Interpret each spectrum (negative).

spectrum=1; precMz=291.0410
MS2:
291.0401:591 "precursor"; 263.0452:289 "C6H17O7P2- loss of CO";
261.0295:71 "C6H15O7P2- loss of CH2O"; 247.0382:29;
247.0139:260 "C5H13O7P2- loss of C2H4O"; 245.0345:294 "C6H15O6P2- loss of CH2O2";
245.0131:55; 229.0032:315 "C5H11O6P2- loss of C2H6O2";
222.9695:51; 217.0397:34;
215.0238:27; 205.0031:462 "C3H11O6P2- loss of C4H6O2";
199.0289:33; 186.9925:999 "C3H9O5P2- loss of C4H8O3";
174.9923:32; 174.9699:31;
172.9907:26; 158.9975:35;
128.0352:23; 110.0247:28;
103.0399:471 "C4H7O3- loss of C3H10O5P2"; 80.9651:35
END
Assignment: Tentative composition C7H17O8P2-. CE 25.

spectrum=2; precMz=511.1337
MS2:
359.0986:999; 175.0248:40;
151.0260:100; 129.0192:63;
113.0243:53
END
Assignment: Tentative formulas, best first: C19H27O16- 0.52. Assuming C19H27O16-: fragments: 359.0986 C15H19O10-, 151.0260 C4H7O6-, 129.0192 C5H5O4-, 113.0243 C5H5O3-. CE 15.

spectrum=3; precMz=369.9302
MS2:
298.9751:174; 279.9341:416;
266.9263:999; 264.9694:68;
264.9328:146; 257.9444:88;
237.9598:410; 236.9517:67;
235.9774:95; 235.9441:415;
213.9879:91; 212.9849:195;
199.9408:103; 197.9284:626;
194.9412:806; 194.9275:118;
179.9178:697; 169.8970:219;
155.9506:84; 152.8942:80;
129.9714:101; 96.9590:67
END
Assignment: Reads as inorganic or metal-containing ion. CE 25.

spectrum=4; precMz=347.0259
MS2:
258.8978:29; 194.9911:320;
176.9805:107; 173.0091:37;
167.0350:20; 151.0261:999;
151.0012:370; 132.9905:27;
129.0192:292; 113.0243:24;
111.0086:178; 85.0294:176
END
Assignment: Low-mass fragments fit 111.0086 C5H3O3-, 85.0294 C4H5O2-. CE 25.

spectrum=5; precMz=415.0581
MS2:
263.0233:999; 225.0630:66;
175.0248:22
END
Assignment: Tentative formulas, best first: C14H15N4O9S- 0.19. CE 15.

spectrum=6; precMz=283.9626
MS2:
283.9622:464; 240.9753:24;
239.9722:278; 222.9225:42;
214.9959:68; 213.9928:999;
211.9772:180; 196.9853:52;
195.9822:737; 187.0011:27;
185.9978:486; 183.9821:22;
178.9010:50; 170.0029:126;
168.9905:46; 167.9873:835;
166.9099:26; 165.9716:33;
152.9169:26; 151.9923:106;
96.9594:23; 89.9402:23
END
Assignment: Likely iron adduct ion: FeC9H8O7-. CE 20.

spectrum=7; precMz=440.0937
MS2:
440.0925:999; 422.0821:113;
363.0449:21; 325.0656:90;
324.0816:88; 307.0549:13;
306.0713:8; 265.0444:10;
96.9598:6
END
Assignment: Neutral losses: H2O to 422.0821. Tentative formulas, best first: C21H18N3O6S- 0.43; C22H19NO7P- 0.41. CE 15.

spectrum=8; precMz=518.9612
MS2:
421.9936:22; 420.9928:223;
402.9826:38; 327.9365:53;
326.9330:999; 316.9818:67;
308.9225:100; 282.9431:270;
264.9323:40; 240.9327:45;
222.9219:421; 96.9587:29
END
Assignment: Reads as inorganic or metal-containing ion. CE 20.

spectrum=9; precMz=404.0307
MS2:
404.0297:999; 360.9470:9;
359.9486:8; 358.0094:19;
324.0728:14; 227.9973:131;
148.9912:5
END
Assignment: Neutral losses: SO3 to 324.0728. Tentative formulas, best first: C18H9F3N3O3S- 0.84. The first would be C18H10F3N3O3S as [M-H]-. CE 10.

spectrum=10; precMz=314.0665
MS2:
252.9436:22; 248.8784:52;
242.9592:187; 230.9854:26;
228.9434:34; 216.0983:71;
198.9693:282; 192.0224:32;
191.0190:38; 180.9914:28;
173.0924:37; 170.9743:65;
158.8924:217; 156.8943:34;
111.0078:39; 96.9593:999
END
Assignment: Reads as inorganic or metal-containing ion. CE 20.

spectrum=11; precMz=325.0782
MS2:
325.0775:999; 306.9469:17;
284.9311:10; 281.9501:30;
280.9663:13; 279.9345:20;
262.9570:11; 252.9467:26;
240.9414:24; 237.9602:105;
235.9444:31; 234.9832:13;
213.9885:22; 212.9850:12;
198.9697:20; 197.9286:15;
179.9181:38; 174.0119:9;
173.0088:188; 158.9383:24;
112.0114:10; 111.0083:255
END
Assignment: Low-mass fragments fit 111.0083 C5H3O3-. Tentative formulas, best first: C11H17O11- 0.11. CE 10.

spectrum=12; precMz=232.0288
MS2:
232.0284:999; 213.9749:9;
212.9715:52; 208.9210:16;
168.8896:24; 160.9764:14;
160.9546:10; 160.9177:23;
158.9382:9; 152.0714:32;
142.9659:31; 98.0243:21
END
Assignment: The ion is C8H10NO5S-. This scan alone may not settle the call. CE 10.

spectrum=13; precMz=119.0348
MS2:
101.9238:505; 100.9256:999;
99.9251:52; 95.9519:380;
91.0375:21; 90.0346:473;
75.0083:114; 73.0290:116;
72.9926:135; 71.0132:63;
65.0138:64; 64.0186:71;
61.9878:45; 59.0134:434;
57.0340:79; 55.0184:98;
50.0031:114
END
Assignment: Tentative composition C4H7O4-. Some main peaks are unassigned, so the spectrum may be mixed. CE 50.

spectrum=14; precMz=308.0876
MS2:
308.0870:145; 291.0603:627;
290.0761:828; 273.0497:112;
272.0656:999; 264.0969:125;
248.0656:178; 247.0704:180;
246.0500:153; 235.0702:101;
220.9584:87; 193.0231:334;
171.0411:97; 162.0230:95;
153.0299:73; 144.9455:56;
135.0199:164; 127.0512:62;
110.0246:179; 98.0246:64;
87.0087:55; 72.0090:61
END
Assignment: Neutral losses: NH3 to 291.0603, H2O to 290.0761, 2 H2O to 272.0656, C2H4O2 to 248.0656. Low-mass fragments fit 110.0246 C5H4NO2-, 98.0246 C4H4NO2-, 87.0087 C3H3O3-, 72.0090 C2H2NO2-. CE 30.

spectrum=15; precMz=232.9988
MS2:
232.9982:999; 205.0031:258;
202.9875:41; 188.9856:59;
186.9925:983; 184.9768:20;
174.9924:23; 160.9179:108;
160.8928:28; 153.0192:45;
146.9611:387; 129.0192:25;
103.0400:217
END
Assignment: Neutral losses: CO to 205.0031, CH2O2 to 186.9925. Tentative formulas, best first: C4H11O7P2- 0.77; C7H6ClN2O5- 0.13. Assuming C4H11O7P2-: assigned ions: 205.0031 C3H11O6P2-, 202.9875 C3H9O6P2-, 186.9925 C3H9O5P2-, 146.9611 H5O5P2-, 103.0400 C4H7O3-. CE 15.

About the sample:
Species named by the depositors: Homo sapiens
Title: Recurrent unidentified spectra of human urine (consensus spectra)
